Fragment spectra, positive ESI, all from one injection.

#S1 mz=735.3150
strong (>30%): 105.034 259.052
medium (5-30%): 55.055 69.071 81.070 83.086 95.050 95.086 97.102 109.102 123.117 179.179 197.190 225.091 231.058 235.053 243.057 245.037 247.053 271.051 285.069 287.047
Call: By mass alone: 123.117 C9H15+, 109.102 C8H13+, 97.102 C7H13+, 95.086 C7H11+, 83.086 C6H11+, 81.070 C6H9+, 69.071 C5H9+, 55.055 C4H7+. tR 6.5 min.

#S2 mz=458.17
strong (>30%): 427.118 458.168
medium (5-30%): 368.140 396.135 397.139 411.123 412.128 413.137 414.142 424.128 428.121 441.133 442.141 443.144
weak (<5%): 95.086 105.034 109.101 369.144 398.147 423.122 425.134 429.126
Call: By mass alone: 109.101 C8H13+, 95.086 C7H11+. tR 6.5 min.

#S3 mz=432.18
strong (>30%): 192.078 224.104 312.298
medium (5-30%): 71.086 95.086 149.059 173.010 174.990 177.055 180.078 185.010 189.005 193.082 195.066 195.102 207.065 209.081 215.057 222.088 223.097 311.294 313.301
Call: By mass alone: 95.086 C7H11+, 71.086 C5H11+. tR 6.5 min.

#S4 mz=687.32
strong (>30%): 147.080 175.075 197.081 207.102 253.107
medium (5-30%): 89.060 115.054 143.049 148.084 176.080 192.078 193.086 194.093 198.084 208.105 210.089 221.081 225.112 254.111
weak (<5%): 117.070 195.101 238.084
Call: By mass alone: 115.054 C9H7+, 89.060 C4H9O2+. tR 6.6 min.

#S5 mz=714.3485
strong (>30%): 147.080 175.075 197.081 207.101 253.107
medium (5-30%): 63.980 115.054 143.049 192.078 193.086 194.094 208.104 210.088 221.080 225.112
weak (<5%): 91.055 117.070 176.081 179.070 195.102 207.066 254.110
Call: By mass alone: 115.054 C9H7+. tR 6.6 min.

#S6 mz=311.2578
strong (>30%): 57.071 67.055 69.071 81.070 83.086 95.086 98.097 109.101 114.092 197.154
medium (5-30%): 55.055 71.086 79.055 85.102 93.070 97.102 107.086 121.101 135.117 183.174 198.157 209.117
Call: By mass alone: 109.101 C8H13+, 98.097 C6H12N+, 95.086 C7H11+, 83.086 C6H11+, 81.070 C6H9+, 69.071 C5H9+, 67.055 C5H7+, 57.071 C4H9+. tR 6.7 min.

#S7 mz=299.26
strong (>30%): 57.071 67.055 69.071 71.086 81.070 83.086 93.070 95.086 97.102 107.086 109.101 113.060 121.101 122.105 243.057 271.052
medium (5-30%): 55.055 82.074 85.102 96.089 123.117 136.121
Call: By mass alone: 95.086 C7H11+, 93.070 C7H9+, 83.086 C6H11+, 81.070 C6H9+, 71.086 C5H11+, 69.071 C5H9+, 67.055 C5H7+, 57.071 C4H9+. tR 6.7 min.

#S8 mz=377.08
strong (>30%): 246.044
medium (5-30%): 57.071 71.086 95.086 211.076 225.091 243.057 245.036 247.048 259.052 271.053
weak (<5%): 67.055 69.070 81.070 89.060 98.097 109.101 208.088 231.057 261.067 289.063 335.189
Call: By mass alone: 95.086 C7H11+, 71.086 C5H11+, 57.071 C4H9+. tR 6.7 min.

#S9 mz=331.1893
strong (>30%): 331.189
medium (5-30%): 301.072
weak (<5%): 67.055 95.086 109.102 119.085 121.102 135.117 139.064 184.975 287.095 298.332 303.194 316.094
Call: By mass alone: 135.117 C10H15+, 121.102 C9H13+, 119.085 C9H11+, 109.102 C8H13+, 95.086 C7H11+, 67.055 C5H7+. tR 6.8 min.

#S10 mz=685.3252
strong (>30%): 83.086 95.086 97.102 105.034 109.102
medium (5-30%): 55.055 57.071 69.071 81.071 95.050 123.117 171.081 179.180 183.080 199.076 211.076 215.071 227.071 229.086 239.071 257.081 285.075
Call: By mass alone: 123.117 C9H15+, 109.102 C8H13+, 97.102 C7H13+, 95.086 C7H11+, 83.086 C6H11+, 81.071 C6H9+, 69.071 C5H9+, 55.055 C4H7+. tR 6.8 min.

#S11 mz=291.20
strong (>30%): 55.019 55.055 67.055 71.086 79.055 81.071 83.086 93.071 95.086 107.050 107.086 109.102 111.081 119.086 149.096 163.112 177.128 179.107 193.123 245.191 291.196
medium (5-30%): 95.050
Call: By mass alone: 83.086 C6H11+, 81.071 C6H9+, 79.055 C6H7+, 71.086 C5H11+, 67.055 C5H7+, 55.055 C4H7+, 55.019 C3H3O+. tR 6.8 min.

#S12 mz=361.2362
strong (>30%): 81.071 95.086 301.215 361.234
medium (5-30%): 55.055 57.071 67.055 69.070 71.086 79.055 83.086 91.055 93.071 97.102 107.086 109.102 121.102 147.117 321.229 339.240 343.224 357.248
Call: By mass alone: 121.102 C9H13+, 109.102 C8H13+, 107.086 C8H11+, 95.086 C7H11+, 81.071 C6H9+, 69.070 C5H9+, 67.055 C5H7+, 57.071 C4H9+. tR 6.8 min.

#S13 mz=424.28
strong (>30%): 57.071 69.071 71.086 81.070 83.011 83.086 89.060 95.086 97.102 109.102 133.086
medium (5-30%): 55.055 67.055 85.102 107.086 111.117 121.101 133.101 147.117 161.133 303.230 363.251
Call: By mass alone: 97.102 C7H13+, 95.086 C7H11+, 89.060 C4H9O2+, 83.086 C6H11+, 81.070 C6H9+, 71.086 C5H11+, 69.071 C5H9+, 57.071 C4H9+. tR 6.8 min.

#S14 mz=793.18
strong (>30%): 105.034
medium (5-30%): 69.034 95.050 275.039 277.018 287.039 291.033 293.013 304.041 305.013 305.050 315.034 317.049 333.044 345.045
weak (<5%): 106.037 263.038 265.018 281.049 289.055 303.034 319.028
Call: By mass alone: 95.050 C6H7O+, 69.034 C4H5O+. tR 6.8 min.

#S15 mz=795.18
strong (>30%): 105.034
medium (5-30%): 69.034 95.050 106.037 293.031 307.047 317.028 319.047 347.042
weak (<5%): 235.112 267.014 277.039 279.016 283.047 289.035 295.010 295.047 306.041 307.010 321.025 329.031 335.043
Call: By mass alone: 95.050 C6H7O+, 69.034 C4H5O+. tR 6.8 min.

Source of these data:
Organism or sample type: Euphorbiaceae
Instrument: Q-Exactive Plus
Preparation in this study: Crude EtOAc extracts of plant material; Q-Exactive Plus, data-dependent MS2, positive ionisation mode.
Extract: ethyl acetate
Material: plant crude extract
Setting: New Caledonia
Method: Q-Exactive Plus, ddMS2, positive mode
Title: New Caledonian Euphorbiaceae part1
Keywords: euphorbiaceae, new-caledonia
MassIVE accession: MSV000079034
